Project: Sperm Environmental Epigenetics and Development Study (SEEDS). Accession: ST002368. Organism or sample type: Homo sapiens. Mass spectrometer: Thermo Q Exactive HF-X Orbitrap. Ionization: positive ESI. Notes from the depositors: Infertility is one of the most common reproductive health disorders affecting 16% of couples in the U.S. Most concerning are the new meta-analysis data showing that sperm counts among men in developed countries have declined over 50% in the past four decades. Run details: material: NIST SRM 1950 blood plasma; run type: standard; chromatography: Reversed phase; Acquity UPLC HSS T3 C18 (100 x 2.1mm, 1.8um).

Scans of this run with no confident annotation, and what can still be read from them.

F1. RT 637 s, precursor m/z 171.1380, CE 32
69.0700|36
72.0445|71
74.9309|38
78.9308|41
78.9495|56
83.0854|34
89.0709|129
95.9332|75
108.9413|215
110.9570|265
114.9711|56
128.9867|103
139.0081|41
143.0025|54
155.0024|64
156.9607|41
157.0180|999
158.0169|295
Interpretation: Ion formula probably C10H19O2+. The call may need more than this one scan. Some main peaks are unassigned, so the spectrum may be mixed. The spectrum may be mixed.

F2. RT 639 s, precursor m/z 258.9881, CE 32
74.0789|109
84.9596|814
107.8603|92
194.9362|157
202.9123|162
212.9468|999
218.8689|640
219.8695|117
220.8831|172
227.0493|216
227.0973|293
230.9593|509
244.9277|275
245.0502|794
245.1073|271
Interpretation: Reads as inorganic or metal-containing ion. The spectrum may be mixed.

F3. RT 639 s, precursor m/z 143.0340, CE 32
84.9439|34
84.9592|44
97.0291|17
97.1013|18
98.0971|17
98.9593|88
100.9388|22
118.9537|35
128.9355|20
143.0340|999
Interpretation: Reads as inorganic or metal-containing ion. The spectrum may be mixed.

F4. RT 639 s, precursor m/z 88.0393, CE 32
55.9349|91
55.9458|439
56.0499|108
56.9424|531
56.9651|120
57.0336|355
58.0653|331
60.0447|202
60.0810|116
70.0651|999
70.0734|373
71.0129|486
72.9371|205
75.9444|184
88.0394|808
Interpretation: Ion C3H6NO2+, likely [M+H]+ of C3H5NO2; structure open. The spectrum may be mixed.

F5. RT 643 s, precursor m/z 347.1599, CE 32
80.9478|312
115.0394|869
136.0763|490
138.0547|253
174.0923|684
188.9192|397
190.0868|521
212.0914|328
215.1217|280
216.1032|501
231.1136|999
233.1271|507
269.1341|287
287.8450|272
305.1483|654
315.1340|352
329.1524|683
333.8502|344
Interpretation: Mass differences fit CH4O to 315.1340. Fragments with one fitting formula: 138.0547 C7H8NO2+, 136.0763 C8H10NO+, 115.0394 C5H7O3+. Possible markers: 136.0763 (tyrosine immonium).

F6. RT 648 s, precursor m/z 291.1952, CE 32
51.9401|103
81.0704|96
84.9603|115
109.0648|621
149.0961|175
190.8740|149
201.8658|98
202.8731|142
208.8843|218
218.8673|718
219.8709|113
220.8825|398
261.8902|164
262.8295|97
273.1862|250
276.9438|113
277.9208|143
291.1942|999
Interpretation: Reads as inorganic or metal-containing ion. The spectrum may be mixed.

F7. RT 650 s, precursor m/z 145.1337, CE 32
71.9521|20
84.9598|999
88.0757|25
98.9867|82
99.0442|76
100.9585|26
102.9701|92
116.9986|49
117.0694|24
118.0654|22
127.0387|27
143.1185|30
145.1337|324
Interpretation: Ion formula probably C7H17N2O+. Some main peaks are unassigned, so the spectrum may be mixed. The spectrum may be mixed.

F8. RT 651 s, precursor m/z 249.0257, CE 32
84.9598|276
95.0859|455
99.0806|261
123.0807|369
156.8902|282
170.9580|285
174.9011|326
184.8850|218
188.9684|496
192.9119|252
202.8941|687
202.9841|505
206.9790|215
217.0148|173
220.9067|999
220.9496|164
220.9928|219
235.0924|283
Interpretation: Reads as inorganic or metal-containing ion. The spectrum may be mixed.

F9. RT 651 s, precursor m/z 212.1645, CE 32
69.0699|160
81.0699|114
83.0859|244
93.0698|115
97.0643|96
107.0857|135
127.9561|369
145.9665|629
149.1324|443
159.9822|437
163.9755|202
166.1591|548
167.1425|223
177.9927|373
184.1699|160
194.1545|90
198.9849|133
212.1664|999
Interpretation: Mass differences fit H2O to 194.1545, CO to 184.1699, CH3NO to 167.1425, CH2O2 to 166.1591. Fragments with one fitting formula: 166.1591 C11H20N+, 149.1324 C11H17+, 107.0857 C8H11+, 93.0698 C7H9+, 83.0859 C6H11+, 81.0699 C6H9+, 69.0699 C5H9+.

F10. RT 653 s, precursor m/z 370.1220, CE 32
95.0862|109 [C7H11+]
134.1188|87
147.1167|141 [C11H15+]
149.1344|93
156.1047|82
161.1325|95
200.0665|81
210.0377|344 [C13H8NS+]
221.1084|999 [C15H13N2+]
226.1814|82
227.0635|328 [C13H11N2S+]
239.0644|113 [C14H11N2S+]
254.0646|145 [C15H12NOS+]
279.0936|103
322.1559|478 [C19H20N3O2+ (loss of OS)]
370.1220|931 [C19H20N3O3S+ precursor]
Interpretation: Ion C19H20N3O3S+, likely [M+H]+ of C19H19N3O3S; structure open.
Ranked candidates for C19H19N3O3S [M+H]+: O=C(O)C[N+]1([O-])CCN(C2=Nc3ccccc3Sc3ccccc32)CC1 (in silico) 19% | not listed 81%

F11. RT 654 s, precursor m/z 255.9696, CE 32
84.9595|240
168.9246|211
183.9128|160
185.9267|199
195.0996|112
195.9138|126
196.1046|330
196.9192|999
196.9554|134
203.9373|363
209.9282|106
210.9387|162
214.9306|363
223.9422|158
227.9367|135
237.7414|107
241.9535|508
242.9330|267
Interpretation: Reads as inorganic or metal-containing ion.

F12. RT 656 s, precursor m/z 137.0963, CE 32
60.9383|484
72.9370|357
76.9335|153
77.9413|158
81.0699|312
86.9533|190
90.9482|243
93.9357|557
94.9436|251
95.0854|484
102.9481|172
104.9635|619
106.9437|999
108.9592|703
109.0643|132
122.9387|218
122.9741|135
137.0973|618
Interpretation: Ion formula probably C9H13O+. Some main peaks are unassigned, so the spectrum may be mixed. The spectrum may be mixed.

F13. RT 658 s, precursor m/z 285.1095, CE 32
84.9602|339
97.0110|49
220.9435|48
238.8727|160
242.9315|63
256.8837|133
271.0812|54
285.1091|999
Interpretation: The ion is C15H18NaO4+. Another ion of the same compound would help confirm this. The spectrum may be mixed.

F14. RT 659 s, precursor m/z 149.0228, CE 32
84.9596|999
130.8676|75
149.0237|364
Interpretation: Ion formula probably C8H5O3+. Possibly formed in the source. Some main peaks are unassigned, so the spectrum may be mixed. The spectrum may be mixed.

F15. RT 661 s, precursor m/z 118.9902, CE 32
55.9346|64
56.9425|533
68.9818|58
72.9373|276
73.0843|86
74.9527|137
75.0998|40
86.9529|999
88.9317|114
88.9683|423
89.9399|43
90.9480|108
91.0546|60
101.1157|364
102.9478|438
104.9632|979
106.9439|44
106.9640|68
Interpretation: Reads as inorganic or metal-containing ion. The spectrum may be mixed.

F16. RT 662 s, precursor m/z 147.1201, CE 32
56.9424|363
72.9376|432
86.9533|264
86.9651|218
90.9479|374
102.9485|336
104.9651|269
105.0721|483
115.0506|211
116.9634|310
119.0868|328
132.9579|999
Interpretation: Mass differences fit C3H6 to 105.0721. The spectrum may be mixed.

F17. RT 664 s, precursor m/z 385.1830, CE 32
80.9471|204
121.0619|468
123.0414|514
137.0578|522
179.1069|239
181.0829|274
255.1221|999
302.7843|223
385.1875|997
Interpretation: Candidate ion formulas, none certain: C17H30NaO8+ 0.56. Top candidate: [M+Na]+ of C17H30O8. If C17H30NaO8+: assigned ions: 255.1221 C13H19O5+, 181.0829 C8H14NaO3+, 179.1069 C11H15O2+, 137.0578 C6H10NaO2+, 123.0414 C5H8NaO2+, 121.0619 C6H10NaO+.

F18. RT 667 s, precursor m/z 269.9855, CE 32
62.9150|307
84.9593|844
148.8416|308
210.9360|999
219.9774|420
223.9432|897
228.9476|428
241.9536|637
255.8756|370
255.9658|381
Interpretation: Reads as inorganic or metal-containing ion.

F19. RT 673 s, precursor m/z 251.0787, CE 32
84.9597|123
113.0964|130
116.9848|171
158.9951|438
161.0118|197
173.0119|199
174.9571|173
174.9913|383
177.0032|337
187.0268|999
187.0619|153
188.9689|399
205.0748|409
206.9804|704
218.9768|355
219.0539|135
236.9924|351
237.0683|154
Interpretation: Fragments with one fitting formula: 113.0964 C7H13O+. The spectrum may be mixed.

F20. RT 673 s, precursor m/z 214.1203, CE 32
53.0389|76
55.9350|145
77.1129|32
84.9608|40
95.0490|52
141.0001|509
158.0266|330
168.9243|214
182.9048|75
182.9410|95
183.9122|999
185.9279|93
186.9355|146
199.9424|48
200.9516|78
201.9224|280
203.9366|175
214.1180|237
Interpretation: Fragments with one fitting formula: 95.0490 C6H7O+, 53.0389 C4H5+. The spectrum may be mixed.

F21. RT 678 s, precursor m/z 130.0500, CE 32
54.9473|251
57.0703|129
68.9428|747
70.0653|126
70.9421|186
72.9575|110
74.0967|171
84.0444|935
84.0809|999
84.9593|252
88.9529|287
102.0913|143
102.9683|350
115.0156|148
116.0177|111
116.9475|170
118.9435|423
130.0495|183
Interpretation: The ion is C5H8NO3+. This scan alone may not settle the call. Some main peaks are unassigned, so the spectrum may be mixed. The spectrum may be mixed.

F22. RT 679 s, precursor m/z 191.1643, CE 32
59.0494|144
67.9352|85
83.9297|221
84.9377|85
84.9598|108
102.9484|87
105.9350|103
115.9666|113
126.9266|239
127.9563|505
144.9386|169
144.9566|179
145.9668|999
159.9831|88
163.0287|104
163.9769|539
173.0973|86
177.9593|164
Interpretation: Ion formula probably C10H23O3+. The call may need more than this one scan. Some main peaks are unassigned, so the spectrum may be mixed. The spectrum may be mixed.

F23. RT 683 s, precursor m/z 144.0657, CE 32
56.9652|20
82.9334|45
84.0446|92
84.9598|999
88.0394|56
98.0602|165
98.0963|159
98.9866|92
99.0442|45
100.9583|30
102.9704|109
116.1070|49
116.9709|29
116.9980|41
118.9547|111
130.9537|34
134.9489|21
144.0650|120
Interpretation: Ion formula probably C6H10NO3+. The call may need more than this one scan. Some main peaks are unassigned, so the spectrum may be mixed. The spectrum may be mixed.

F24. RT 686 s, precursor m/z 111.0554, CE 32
55.0177|35 [C3H3O+ (loss of C2H4N2)]
55.0546|111 [C4H7+ (loss of CN2O)]
68.0494|109 [C4H6N+ (loss of HNCO)]
69.0702|56
78.9946|315
82.0527|87
83.0497|72
83.0603|243 [C4H7N2+ (loss of CO)]
93.0449|59 [C5H5N2+ (loss of H2O)]
93.0696|101
111.0554|999 [C5H7N2O+ precursor]
Interpretation: Ion C5H7N2O+, likely [M+H]+ of C5H6N2O; structure open. The spectrum may be mixed.
Ranked candidates for C5H6N2O [M+H]+: Imidazole-4-acetaldehyde, O=CCc1c[nH]cn1 44% | not listed 56%

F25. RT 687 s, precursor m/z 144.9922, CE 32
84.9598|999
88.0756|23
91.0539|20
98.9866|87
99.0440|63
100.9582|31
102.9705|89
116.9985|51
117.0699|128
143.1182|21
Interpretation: Unassigned. The spectrum may be mixed.
